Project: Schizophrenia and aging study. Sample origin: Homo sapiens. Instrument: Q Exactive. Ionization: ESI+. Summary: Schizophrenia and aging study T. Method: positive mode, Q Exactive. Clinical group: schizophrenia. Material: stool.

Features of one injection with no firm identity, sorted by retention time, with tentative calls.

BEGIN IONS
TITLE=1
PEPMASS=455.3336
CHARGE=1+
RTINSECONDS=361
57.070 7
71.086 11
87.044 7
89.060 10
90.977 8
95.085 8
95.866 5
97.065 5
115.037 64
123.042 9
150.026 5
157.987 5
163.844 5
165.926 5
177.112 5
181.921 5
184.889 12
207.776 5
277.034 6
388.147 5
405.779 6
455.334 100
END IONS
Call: Likely formula C24H48O6 ([M+Na]+, ion C24H48NaO6+). A better scan would help confirm this.
Peaks:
  57.070 C4H9+
  71.086 C5H11+
  87.044 C4H7O2+
  95.085 C7H11+
  97.065 C6H9O+
  115.037 C3H8NaO3+
  123.042 C5H8NaO2+
  455.334 precursor

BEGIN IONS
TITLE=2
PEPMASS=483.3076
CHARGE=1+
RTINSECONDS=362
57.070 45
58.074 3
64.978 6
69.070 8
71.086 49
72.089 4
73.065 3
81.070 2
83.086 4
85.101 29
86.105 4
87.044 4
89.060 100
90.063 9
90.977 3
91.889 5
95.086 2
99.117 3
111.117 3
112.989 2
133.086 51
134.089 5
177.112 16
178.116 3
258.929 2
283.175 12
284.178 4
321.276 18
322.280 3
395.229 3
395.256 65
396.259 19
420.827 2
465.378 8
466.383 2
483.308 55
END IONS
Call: Likely formula C28H44O5 ([M+Na]+, ion C28H44NaO5+). Likely class: Steroids and steroid derivatives. This ion alone may not settle the call.
Peaks:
  57.070 C4H9+
  69.070 C5H9+
  71.086 C5H11+
  83.086 C6H11+
  85.101 C6H13+
  87.044 C4H7O2+
  321.276 C19H38NaO2+
  395.256 C24H36NaO3+ (loss of C4H8O2)
  483.308 precursor

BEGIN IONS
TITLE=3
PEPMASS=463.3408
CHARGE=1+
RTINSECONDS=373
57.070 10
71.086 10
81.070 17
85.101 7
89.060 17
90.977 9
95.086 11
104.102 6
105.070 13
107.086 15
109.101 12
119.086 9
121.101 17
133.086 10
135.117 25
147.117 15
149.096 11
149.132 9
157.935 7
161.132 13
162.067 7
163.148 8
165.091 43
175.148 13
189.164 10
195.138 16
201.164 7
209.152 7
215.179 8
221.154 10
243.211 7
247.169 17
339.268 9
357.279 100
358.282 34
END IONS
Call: Ion formula probably C28H47O5+.
Peaks:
  57.070 C4H9+
  71.086 C5H11+
  81.070 C6H9+
  85.101 C6H13+
  95.086 C7H11+
  105.070 C8H9+
  107.086 C8H11+
  109.101 C8H13+
  119.086 C9H11+
  121.101 C9H13+
  135.117 C10H15+
  147.117 C11H15+
  149.096 C10H13O+
  149.132 C11H17+
  161.132 C12H17+
  163.148 C12H19+
  165.091 C10H13O2+
  175.148 C13H19+
  189.164 C14H21+
  195.138 C12H19O2+
  201.164 C15H21+
  215.179 C16H23+
  221.154 C14H21O2+
  243.211 C18H27+
  247.169 C16H23O2+
  357.279 C24H37O2+

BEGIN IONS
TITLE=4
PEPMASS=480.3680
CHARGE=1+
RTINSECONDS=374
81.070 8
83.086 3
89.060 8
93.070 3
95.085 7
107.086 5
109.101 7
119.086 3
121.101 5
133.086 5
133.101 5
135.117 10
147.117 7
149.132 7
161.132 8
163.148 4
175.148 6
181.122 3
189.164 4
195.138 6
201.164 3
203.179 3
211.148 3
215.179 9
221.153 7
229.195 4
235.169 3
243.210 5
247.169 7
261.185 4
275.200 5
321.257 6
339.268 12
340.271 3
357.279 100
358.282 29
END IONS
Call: Ion formula probably C28H50NO5+. Much of the strong signal is not assigned to this ion.

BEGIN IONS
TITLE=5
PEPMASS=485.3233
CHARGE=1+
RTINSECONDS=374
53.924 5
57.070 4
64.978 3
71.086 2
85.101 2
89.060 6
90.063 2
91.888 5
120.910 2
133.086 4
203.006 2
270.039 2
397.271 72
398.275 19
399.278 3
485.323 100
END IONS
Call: Tentatively CC(CCC(=O)OCC=CCO)C1CCC2C3CCC4CC(O)CCC4(C)C3CC(O)C12C or a related isomer (C28H46O5, [M+Na]+). This ion alone may not settle the call.
Peaks:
  57.070 C4H9+
  397.271 C24H38NaO3+ (loss of C4H8O2)
  485.323 precursor

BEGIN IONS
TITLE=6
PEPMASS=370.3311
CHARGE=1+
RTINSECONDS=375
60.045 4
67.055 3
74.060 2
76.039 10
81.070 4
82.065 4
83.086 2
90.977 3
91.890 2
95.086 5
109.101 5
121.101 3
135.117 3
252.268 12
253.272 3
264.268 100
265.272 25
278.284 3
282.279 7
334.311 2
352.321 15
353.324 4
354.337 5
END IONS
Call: Tentatively the lipid Cer 22:1;O2 (C22H43NO3, [M+H]+).
Peaks:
  76.039 C2H6NO2+
  82.065 C5H8N+
  95.086 C7H11+
  109.101 C8H13+
  252.268 C17H34N+
  264.268 C18H34N+
  282.279 C18H36NO+ (loss of C4H8O2)
  352.321 C22H42NO2+ (loss of H2O)

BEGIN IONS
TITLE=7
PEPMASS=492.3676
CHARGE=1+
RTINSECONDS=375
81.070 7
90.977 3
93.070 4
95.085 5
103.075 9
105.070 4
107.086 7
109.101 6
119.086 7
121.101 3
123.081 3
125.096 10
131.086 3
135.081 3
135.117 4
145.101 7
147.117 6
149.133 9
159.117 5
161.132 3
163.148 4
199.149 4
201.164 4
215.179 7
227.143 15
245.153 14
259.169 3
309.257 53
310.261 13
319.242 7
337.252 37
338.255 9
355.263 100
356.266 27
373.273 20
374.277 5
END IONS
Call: Likely formula C29H46O5 ([M+NH4]+, ion C29H50NO5+). Much of the strong signal is not assigned to this ion.

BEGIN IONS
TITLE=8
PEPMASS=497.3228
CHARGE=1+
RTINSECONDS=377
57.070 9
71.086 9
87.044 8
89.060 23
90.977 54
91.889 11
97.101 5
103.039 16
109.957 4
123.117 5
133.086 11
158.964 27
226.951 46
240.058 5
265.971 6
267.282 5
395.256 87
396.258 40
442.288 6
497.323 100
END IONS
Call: Ion formula probably C29H46NaO5+. This ion alone may not settle the call.

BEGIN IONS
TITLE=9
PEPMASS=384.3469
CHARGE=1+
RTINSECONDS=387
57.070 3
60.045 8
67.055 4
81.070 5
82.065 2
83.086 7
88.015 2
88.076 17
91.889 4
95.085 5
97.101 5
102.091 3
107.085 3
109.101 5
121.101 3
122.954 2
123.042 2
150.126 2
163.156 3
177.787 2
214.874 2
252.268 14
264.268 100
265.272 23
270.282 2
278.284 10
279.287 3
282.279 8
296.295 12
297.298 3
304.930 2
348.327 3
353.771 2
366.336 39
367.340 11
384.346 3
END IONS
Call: Likely the lipid Cer 23:1;O2 (C23H45NO3, [M+H]+).
Peaks:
  60.045 C2H6NO+
  67.055 C5H7+
  81.070 C6H9+
  83.086 C6H11+
  88.076 C4H10NO+
  95.085 C7H11+
  97.101 C7H13+
  109.101 C8H13+
  252.268 C17H34N+
  264.268 C18H34N+
  278.284 C19H36N+
  282.279 C18H36NO+
  296.295 C19H38NO+ (loss of C4H8O2)
  366.336 C23H44NO2+ (loss of H2O)
  384.346 precursor

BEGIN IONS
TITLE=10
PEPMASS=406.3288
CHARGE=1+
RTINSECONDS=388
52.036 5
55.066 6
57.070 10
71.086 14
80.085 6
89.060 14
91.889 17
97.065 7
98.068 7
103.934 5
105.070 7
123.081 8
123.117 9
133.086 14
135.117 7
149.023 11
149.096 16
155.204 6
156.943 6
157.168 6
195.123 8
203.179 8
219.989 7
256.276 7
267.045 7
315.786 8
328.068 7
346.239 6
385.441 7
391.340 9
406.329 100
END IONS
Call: The ion is C23H45NNaO3+. Likely class: Sphingolipids. This ion alone may not settle the call.
Peaks:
  57.070 C4H9+
  71.086 C5H11+
  97.065 C6H9O+
  105.070 C8H9+
  123.081 C8H11O+
  123.117 C9H15+
  135.117 C10H15+
  149.096 C10H13O+
  203.179 C15H23+
  406.329 precursor

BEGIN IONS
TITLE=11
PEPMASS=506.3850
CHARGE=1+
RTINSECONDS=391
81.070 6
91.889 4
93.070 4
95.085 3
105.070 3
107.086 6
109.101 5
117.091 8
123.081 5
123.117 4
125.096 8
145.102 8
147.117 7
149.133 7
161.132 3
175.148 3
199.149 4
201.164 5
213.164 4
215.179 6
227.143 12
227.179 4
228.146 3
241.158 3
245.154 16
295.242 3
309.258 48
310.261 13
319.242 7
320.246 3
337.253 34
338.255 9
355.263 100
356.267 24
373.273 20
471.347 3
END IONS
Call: Ion formula probably C30H52NO5+. Much of the strong signal is not assigned to this ion.

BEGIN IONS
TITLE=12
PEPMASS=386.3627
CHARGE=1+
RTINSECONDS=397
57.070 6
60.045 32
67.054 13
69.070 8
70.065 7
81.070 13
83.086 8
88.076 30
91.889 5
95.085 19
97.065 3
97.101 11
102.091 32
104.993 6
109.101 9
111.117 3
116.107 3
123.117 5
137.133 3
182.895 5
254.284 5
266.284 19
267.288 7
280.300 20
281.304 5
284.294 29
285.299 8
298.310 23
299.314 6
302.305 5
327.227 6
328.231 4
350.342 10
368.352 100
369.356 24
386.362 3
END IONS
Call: Likely the lipid Cer 23:0;O2 (C23H47NO3, [M+H]+).
Peaks:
  57.070 C4H9+
  60.045 C2H6NO+
  67.054 C5H7+
  69.070 C5H9+
  70.065 C4H8N+
  81.070 C6H9+
  83.086 C6H11+
  88.076 C4H10NO+
  95.085 C7H11+
  97.101 C7H13+
  102.091 C5H12NO+
  109.101 C8H13+
  123.117 C9H15+
  254.284 C17H36N+
  266.284 C18H36N+
  280.300 C19H38N+
  284.294 C18H38NO+
  298.310 C19H40NO+ (loss of C4H8O2)
  302.305 C18H40NO2+ (loss of C5H8O)
  350.342 C23H44NO+ (loss of 2 H2O)
  368.352 C23H46NO2+ (loss of H2O)
  386.362 precursor

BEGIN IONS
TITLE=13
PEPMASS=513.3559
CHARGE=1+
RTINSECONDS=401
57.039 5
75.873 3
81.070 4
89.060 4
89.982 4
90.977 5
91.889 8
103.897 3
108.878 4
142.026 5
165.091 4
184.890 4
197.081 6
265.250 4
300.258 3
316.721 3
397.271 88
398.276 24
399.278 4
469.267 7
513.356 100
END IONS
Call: Ion formula probably C30H50NaO5+. This ion alone may not settle the call.
Peaks:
  81.070 C6H9+
  165.091 C10H13O2+
  197.081 C10H13O4+
  265.250 C16H34NaO+
  397.271 C24H38NaO3+
  513.356 precursor

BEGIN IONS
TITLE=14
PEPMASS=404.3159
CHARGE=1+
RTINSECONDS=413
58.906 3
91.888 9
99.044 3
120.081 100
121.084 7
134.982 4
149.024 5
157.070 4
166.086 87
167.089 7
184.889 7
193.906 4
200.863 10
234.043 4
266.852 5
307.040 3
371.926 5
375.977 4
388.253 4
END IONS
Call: Formula candidates: C25H42NO3+ 0.69. Top candidate: [M+H]+ of C25H41NO3. If C25H42NO3+: peaks explained: 166.086 C9H12NO2+, 149.024 C8H5O3+, 120.081 C8H10N+.
